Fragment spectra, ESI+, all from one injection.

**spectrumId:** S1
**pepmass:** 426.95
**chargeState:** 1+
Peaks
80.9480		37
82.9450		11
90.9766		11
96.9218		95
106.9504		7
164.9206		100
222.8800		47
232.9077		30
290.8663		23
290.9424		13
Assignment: Likely inorganic or metal-containing ion. Observed at 35 s.

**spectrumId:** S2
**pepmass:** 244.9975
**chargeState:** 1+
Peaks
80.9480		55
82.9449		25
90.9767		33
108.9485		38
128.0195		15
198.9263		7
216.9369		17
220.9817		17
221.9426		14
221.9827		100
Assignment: Likely inorganic or metal-containing ion. Observed at 35 s.

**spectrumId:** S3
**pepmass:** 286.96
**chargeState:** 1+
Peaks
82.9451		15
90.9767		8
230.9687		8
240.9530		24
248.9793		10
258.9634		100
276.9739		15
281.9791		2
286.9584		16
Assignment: Likely inorganic or metal-containing ion. Observed at 35 s.

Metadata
Source given for the study: environmental samples
Instrument: Q Exactive
Sample: latitude and longitude as deposited: 34.85 N, 121.42 W; material: seawater dissolved organic matter; method: C18 reverse phase, positive ESI, Q Exactive; extract: PPL solid-phase extraction, methanol elution
Project: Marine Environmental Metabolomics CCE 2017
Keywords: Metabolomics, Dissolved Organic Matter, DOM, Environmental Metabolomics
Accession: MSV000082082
